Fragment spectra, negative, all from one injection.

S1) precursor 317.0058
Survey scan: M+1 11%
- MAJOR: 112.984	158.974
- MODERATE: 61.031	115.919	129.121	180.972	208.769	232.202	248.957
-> Reads as inorganic or metal-containing ion. (p = 0.80). Elutes at 1853 s. CE 21.5.

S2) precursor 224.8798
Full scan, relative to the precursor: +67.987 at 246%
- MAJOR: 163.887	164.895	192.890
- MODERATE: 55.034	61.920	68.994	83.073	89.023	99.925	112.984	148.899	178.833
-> Reads as inorganic or metal-containing ion. (p = 0.80). Elutes at 1853 s. CE 21.5.

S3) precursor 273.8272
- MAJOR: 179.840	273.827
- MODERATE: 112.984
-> Reads as inorganic or metal-containing ion. A better scan would help confirm this. (p = 0.78). Elutes at 1854 s. CE 21.5.

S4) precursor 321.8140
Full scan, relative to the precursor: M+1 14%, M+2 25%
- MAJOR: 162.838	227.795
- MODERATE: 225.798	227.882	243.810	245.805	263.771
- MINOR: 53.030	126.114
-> Reads as inorganic or metal-containing ion. (p = 0.80). Elutes at 1854 s. CE 21.5.

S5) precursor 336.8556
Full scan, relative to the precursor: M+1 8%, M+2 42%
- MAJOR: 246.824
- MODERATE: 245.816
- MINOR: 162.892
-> Reads as inorganic or metal-containing ion. (p = 0.80). Elutes at 1854 s. CE 21.5.

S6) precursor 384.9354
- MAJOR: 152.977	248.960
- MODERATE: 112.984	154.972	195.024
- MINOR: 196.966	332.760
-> Reads as inorganic or metal-containing ion. (p = 0.80). Elutes at 1854 s. CE 21.5.

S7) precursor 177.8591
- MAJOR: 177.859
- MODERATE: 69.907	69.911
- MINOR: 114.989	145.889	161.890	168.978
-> Reads as inorganic or metal-containing ion. (p = 0.80). Elutes at 1855 s. CE 21.5.

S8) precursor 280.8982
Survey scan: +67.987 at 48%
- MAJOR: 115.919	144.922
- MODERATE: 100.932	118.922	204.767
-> Reads as inorganic or metal-containing ion. (p = 0.80). Elutes at 1855 s. CE 21.5.

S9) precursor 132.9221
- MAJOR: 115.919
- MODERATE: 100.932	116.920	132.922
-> Reads as inorganic or metal-containing ion. A better scan would help confirm this. (p = 0.77). Elutes at 1855 s. CE 21.5.

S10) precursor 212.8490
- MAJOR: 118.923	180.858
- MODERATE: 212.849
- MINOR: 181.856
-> Reads as inorganic or metal-containing ion. (p = 0.80) The spectrum may be mixed. Elutes at 1856 s. CE 21.5.

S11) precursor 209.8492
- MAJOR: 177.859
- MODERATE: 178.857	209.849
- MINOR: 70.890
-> Reads as inorganic or metal-containing ion. (p = 0.80). Elutes at 1856 s. CE 21.5.

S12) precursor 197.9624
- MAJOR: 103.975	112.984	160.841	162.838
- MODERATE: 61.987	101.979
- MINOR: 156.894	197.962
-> Reads as inorganic or metal-containing ion. (p = 0.80) The spectrum may be mixed. Elutes at 1856 s. CE 21.5.

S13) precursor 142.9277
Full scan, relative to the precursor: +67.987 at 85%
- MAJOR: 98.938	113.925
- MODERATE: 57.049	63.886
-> Reads as inorganic or metal-containing ion. (p = 0.65). Elutes at 1856 s. CE 21.5.

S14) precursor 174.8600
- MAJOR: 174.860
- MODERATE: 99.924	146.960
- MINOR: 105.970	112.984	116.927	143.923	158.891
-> Reads as inorganic or metal-containing ion. (p = 0.80). Elutes at 1856 s. CE 21.5.

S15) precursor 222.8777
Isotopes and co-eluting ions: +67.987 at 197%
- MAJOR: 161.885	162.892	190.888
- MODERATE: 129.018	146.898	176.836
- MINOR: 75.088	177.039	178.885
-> Reads as inorganic or metal-containing ion. (p = 0.80). Elutes at 1857 s. CE 21.5.

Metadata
Sample origin: Solanum lycopersicum
Mass spectrometer: Thermo Q Exactive Plus Orbitrap
Study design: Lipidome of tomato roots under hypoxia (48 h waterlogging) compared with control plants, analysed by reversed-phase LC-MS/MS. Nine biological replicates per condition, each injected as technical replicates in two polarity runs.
Treatment: hypoxia (48 h waterlogging)
Method: C30 reversed phase, negative mode
Extract: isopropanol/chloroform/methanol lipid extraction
Material: roots
Strain: Moneymaker
Title: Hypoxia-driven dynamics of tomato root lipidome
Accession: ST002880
